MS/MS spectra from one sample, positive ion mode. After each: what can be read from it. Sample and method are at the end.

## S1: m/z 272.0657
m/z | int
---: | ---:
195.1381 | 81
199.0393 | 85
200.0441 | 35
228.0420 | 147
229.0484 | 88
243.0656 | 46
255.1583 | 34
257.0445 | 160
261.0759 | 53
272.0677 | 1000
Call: Not annotated. Eluted at 430 s.

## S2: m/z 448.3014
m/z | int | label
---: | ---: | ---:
72.0811 | 529 | C4H10N+
144.1018 | 62 | C7H14NO2+
172.1333 | 1000 | C9H18NO2+
173.1367 | 61 | 
200.1283 | 342 | C10H18NO3+
204.1240 | 53 | C9H18NO4+
233.0449 | 45 | C12H9O5+
343.2228 | 129 | C17H31N2O5+
371.2181 | 36 | 
405.1333 | 79 | 
Call: C21H42N3O7+; most likely C21H38N2O7 as [M+NH4]+. No structure assigned. Eluted at 432 s.

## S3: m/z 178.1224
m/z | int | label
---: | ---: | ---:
56.9652 | 87 | 
58.0656 | 177 | C3H8N+
91.0542 | 119 | C7H7+
107.0491 | 46 | C7H7O+
119.0492 | 489 | C8H7O+
152.0302 | 41 | 
161.0360 | 337 | 
169.0174 | 43 | 
170.0413 | 150 | 
178.1227 | 1000 | C11H16NO+ precursor
Call: C11H16NO+; most likely C11H16NO as [M]+. No structure assigned. Eluted at 433 s.
Possible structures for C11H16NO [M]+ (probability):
- (3-formylphenyl)methyl-trimethylazanium, C[N+](C)(C)Cc1cccc(C=O)c1 0.21
- (2-formylphenyl)methyl-trimethylazanium, C[N+](C)(C)Cc1ccccc1C=O 0.19
- trimethyl(phenacyl)azanium, C[N+](C)(C)CC(=O)c1ccccc1 0.07
- none of these 0.53

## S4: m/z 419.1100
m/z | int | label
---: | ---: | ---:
135.0440 | 478 | C8H7O2+
153.0545 | 180 | C8H9O3+
165.0547 | 359 | C9H9O3+
179.0707 | 80 | C10H11O3+
187.0364 | 165 | C9H8NaO3+
203.1065 | 105 | C13H15O2+
211.0363 | 205 | C11H8NaO3+
255.0626 | 262 | C13H12NaO4+
359.0454 | 56 | 
419.1100 | 1000 | C22H20NaO7+ precursor
Call: Likely CC=CC1=CC2=CC(=O)C(C)(OC(=O)c3c(C)cc(O)cc3OC)C(=O)C2=CO1 or a close isomer (C22H20O7, [M+Na]+). Eluted at 435 s.
Possible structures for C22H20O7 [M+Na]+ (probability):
- CC=CC1=CC2=CC(=O)C(C)(OC(=O)c3c(C)cc(O)cc3OC)C(=O)C2=CO1 0.33
- none of these 0.67

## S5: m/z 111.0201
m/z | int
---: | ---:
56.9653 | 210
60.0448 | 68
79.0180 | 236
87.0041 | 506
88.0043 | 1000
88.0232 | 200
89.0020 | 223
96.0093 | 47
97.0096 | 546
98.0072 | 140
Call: Unknown. Eluted at 436 s.

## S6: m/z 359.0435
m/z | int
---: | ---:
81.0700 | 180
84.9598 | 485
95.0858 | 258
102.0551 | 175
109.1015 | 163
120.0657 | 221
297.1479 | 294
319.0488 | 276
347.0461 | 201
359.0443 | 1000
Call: Low-mass fragments fit 120.0657 C4H10NO3+, 109.1015 C8H13+, 102.0551 C4H8NO2+, 95.0858 C7H11+, 81.0700 C6H9+. Eluted at 437 s.

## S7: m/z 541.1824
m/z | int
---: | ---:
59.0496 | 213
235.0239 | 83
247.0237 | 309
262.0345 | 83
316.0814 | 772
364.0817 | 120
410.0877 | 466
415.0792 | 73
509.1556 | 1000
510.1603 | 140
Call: Neutral losses: CH4O to 509.1556. Low-mass fragments fit 59.0496 C3H7O+. Eluted at 437 s.

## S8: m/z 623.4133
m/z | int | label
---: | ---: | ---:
58.0656 | 280 | C3H8N+
86.0601 | 275 | C4H8NO+
86.0965 | 210 | C5H12N+
114.0550 | 1000 | C5H8NO2+
157.0973 | 354 | C7H13N2O2+
178.0864 | 837 | C10H12NO2+
199.1441 | 195 | C10H19N2O2+
437.2760 | 553 | C22H37N4O5+
465.2709 | 528 | C23H37N4O6+
578.3555 | 347 | C29H48N5O7+
Call: C31H55N6O7+; most likely C31H51N5O7 as [M+NH4]+. No structure assigned. Eluted at 440 s.

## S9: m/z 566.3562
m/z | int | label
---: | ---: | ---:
70.0655 | 196 | C4H8N+
86.0966 | 1000 | C5H12N+
143.0818 | 208 | C6H11N2O2+
194.1179 | 826 | C11H16NO2+
197.1285 | 213 | C10H17N2O2+
212.1285 | 427 | C11H18NO3+
354.2396 | 411 | C18H32N3O4+
425.2760 | 381 | C21H37N4O5+
538.3586 | 205 | C27H48N5O6+
566.3568 | 223 | C28H48N5O7+ precursor
Call: C28H48N5O7+; most likely C28H47N5O7 as [M+H]+. No structure assigned. Likely class: Peptidomimetics. Eluted at 441 s.
Possible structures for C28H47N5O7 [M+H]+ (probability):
- Trichodestruxin D, CC(C)CC1OC(=O)CCNC(=O)C(C)NC(=O)C(C(C)C)N(C)C(=O)C(C(C)C)NC(=O)C2CCCN2C1=O 0.36
- none of these 0.64

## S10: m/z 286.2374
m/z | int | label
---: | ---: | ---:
57.0704 | 825 | C4H9+
74.0968 | 631 | C4H12N+
85.0286 | 109 | C4H5O2+
95.0856 | 105 | C7H11+
109.1012 | 129 | C8H13+
127.1118 | 283 | C8H15O+
128.1071 | 133 | C7H14NO+
142.1228 | 277 | C8H16NO+
169.1589 | 132 | C11H21O+
268.2271 | 1000 | C16H30NO2+
Call: Best ion formula, uncertain: C16H32NO3+. Eluted at 442 s.

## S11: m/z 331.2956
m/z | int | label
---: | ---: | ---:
57.0704 | 276 | C4H9+
74.0967 | 397 | C4H12N+
127.1121 | 141 | C8H15O+
142.1227 | 139 | C8H16NO+
168.1751 | 99 | C11H22N+
268.2271 | 1000 | C16H30NO2+
272.0677 | 300 | 
286.2375 | 574 | C16H32NO3+
287.0905 | 239 | 
299.0546 | 302 | 
Call: C18H39N2O3+; most likely C18H35NO3 as [M+NH4]+. No structure assigned. Eluted at 444 s.

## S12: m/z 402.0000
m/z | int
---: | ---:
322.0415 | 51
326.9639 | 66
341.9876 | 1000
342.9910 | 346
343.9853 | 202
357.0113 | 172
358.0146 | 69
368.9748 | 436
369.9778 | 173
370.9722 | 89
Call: Reads as inorganic or metal-containing ion. Eluted at 445 s.

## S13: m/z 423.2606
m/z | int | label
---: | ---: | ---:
86.0966 | 73 | C5H12N+
165.1022 | 94 | C9H13N2O+
211.1078 | 1000 | C10H15N2O3+
212.1115 | 64 | 
278.1859 | 910 | C15H24N3O2+
279.1892 | 106 | 
301.0701 | 47 | 
302.0739 | 66 | 
306.1808 | 142 | C16H24N3O3+
328.0531 | 58 | 
Call: C21H35N4O5+; most likely C21H34N4O5 as [M+H]+. No structure assigned. Eluted at 446 s.
Possible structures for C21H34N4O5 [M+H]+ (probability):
- CCc1[nH]c(=O)c(C(C)C)nc1C(=O)NC(CC(C)C)C(=O)NC(C(=O)O)C(C)C 0.50
- CCOC(=O)C(C)NC(=O)C(CC(C)C)NC(=O)c1nc(C(C)C)c(=O)[nH]c1CC (in silico) 0.03
- none of these 0.47

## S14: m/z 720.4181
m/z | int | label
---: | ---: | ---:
69.0701 | 342 | C5H9+
74.0603 | 433 | C3H8NO+
81.0699 | 327 | C6H9+
95.0856 | 327 | C7H11+
109.1014 | 235 | C8H13+
159.0289 | 431 | C6H7O5+
318.3152 | 729 | C22H40N+
336.3256 | 1000 | C22H42NO+
354.3361 | 305 | C22H44NO2+
720.4199 | 193 | C35H62NO14+ precursor
Call: C35H62NO14+; most likely C35H61NO14 as [M+H]+. No structure assigned. Eluted at 446 s.
Possible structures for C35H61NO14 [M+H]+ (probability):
- CCCCC(C)C(OC(=O)CC(CC(=O)O)C(=O)O)C(CC(C)CCCCCCC(O)CC(O)C(C)N)OC(=O)CC(CC(=O)O)C(=O)OC 0.08
- CCCCC(C)C(OC(=O)CC(CC(=O)O)C(=O)O)C(CC(C)CCCCCCCCC(O)C(O)C(C)N)OC(=O)CC(CC(=O)O)C(=O)O (in silico) 0.03
- none of these 0.89

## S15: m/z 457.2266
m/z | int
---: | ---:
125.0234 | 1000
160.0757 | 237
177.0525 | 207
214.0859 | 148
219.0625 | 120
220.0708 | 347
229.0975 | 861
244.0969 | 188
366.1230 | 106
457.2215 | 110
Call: Low-mass fragments fit 125.0234 C6H5O3+. Eluted at 447 s.

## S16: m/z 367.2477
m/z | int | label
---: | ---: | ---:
95.0492 | 217 | C6H7O+
121.0648 | 1000 | C8H9O+
161.0962 | 128 | C11H13O+
209.0212 | 316 | 
289.2162 | 135 | C19H29O2+
317.2107 | 142 | C20H29O3+
335.2223 | 121 | C20H31O4+
338.1020 | 273 | 
353.1260 | 480 | 
367.2461 | 164 | C21H35O5+ precursor
Call: Best ion formula, uncertain: C21H35O5+. Eluted at 448 s.

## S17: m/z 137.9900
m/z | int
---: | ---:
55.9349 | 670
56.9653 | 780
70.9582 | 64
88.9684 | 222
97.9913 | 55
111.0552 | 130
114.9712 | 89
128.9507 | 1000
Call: Reads as inorganic or metal-containing ion. Eluted at 448 s.

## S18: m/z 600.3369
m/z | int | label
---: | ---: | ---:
165.0546 | 281 | C9H9O3+
211.7804 | 65 | 
274.2368 | 60 | C15H32NO3+
406.3111 | 69 | 
438.6787 | 61 | 
459.0489 | 62 | 
531.2889 | 95 | 
595.9512 | 88 | 
596.0461 | 76 | 
600.3351 | 1000 | C29H47N5NaO7+ precursor
Call: Likely destruxin A, C=CCC1OC(=O)CCNC(=O)C(C)N(C)C(=O)C(C(C)C)N(C)C(=O)C(C(C)CC)NC(=O)C2CCCN2C1=O or a close isomer (C29H47N5O7, [M+Na]+). Likely class: Peptidomimetics. This ion alone may not settle the call. Eluted at 449 s.

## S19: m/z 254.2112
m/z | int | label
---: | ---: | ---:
177.1640 | 95 | C13H21+
179.1429 | 575 | C12H19O+
195.1376 | 425 | C12H19O2+
201.1632 | 151 | C15H21+
213.9237 | 272 | 
219.1744 | 252 | C15H23O+
226.9550 | 83 | 
236.2361 | 90 | 
237.1848 | 1000 | C15H25O2+
254.2101 | 162 | C15H28NO2+ precursor
Call: C15H28NO2+; most likely C15H24O2 as [M+NH4]+. No structure assigned. Eluted at 449 s.

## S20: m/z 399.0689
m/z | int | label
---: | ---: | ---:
135.0804 | 120 | C9H11O+
163.0754 | 178 | C10H11O2+
165.0547 | 364 | C9H9O3+
166.0580 | 256 | 
167.0598 | 42 | 
203.0340 | 133 | C11H7O4+
339.9903 | 258 | 
355.0114 | 44 | 
366.9769 | 107 | 
399.0689 | 1000 | C18H16NaO9+ precursor
Call: C18H16NaO9+; most likely C18H16O9 as [M+Na]+. No structure assigned. This ion alone may not settle the call. Eluted at 449 s.

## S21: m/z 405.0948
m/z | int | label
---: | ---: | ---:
107.0488 | 12 | C7H7O+
167.0705 | 102 | C9H11O3+
173.0964 | 41 | C12H13O+
201.0909 | 70 | C13H13O2+
219.1019 | 14 | C13H15O3+
224.0081 | 275 | 
225.0128 | 14 | 
233.1169 | 16 | 
251.1278 | 39 | 
405.0948 | 1000 | C21H18NaO7+ precursor
Call: [M+Na]+ of C21H18O7; best candidate, uncertain: CC1=CC(CC2(C)OC2COc2c3occc3cc3ccc(=O)oc23)OC1=O. Likely class: Coumarins and derivatives. Eluted at 451 s.
Possible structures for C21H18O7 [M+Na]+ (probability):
- CC1=CC(CC2(C)OC2COc2c3occc3cc3ccc(=O)oc23)OC1=O 0.54
- CC1=CC(CC2(C)OC2COc2c3ccoc3cc3oc(=O)ccc23)OC1=O 0.06
- none of these 0.40

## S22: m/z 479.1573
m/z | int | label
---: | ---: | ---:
188.0322 | 28 | 
223.0605 | 36 | C11H11O5+
231.0290 | 50 | C12H7O5+
249.0633 | 267 | C13H10N2NaO2+
387.0959 | 75 | 
388.1034 | 790 | C20H17N2NaO5+•
389.1066 | 100 | 
479.1580 | 1000 | C27H24N2NaO5+ precursor
Call: C27H24N2NaO5+; most likely C27H24N2O5 as [M+Na]+. No structure assigned. Eluted at 452 s.

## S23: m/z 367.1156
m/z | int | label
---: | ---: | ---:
59.0496 | 46 | C3H7O+
209.0210 | 1000 | C11H6NaO3+
209.0440 | 209 | C10H9O5+
210.0245 | 33 | 
321.2901 | 175 | 
Call: C19H20NaO6+; most likely C19H20O6 as [M+Na]+. No structure assigned. Likely class: Coumarins and derivatives. Eluted at 453 s.
Possible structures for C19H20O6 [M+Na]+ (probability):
- CC=C(C)C(=O)OC1c2c(ccc3ccc(=O)oc23)OC1C(C)(C)O 0.08
- CC(C)=CC(=O)OC1c2c(ccc3ccc(=O)oc23)OC1C(C)(C)O 0.03
- none of these 0.89

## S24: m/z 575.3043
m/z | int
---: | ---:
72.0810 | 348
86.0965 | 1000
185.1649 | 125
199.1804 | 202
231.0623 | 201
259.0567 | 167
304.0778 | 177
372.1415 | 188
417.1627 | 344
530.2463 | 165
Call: Neutral losses: C2H7N to 530.2463. Low-mass fragments fit 86.0965 C5H12N+, 72.0810 C4H10N+. Commonly read as 86.0965 (leucine or isoleucine immonium), though other structures fit. Eluted at 453 s.

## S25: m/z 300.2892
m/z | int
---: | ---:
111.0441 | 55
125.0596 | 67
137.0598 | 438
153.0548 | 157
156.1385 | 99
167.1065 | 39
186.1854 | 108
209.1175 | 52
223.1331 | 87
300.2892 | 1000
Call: Best ion formula, uncertain: C18H38NO2+. This spectrum alone may not be enough to confirm it. Eluted at 455 s.

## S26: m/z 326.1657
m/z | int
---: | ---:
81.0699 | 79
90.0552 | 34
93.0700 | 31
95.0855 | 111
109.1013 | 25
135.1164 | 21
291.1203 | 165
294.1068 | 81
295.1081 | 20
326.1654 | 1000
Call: Low-mass fragments fit 135.1164 C10H15+, 109.1013 C8H13+, 95.0855 C7H11+, 93.0700 C7H9+, 90.0552 C3H8NO2+, 81.0699 C6H9+. Eluted at 455 s.

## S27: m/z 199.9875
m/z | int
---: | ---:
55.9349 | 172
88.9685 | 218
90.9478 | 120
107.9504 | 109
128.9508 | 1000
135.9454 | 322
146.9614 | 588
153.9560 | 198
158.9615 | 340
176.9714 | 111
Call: Reads as inorganic or metal-containing ion. Eluted at 455 s.

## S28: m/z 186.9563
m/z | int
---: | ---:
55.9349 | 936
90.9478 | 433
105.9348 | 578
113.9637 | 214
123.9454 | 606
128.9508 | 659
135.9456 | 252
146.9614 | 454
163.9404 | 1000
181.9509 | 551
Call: Reads as inorganic or metal-containing ion. Eluted at 456 s.

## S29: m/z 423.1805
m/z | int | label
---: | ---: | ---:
58.0656 | 237 | 
153.0547 | 25 | C8H9O3+
167.0337 | 27 | C8H7O4+
233.1527 | 29 | C15H21O2+
290.1741 | 20 | 
295.0601 | 29 | C17H11O5+
349.1074 | 24 | C21H17O5+
367.1187 | 227 | C21H19O6+
368.1212 | 24 | 
423.1805 | 1000 | C25H27O6+ precursor
Call: Ion formula C25H27O6+; adduct and structure open. A better scan would help confirm this. Eluted at 456 s.

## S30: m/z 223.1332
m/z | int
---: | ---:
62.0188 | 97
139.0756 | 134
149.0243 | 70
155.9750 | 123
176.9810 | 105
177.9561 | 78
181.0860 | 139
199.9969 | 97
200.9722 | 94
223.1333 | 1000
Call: Neutral losses: C3H6 to 181.0860. Eluted at 456 s.

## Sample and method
Instrument: Q-Exactive plus
Dose: concentration level 1
Run type: standard
Method: MS1 resolution 17K, TOP8
Material: NIH standard mixture
Dataset: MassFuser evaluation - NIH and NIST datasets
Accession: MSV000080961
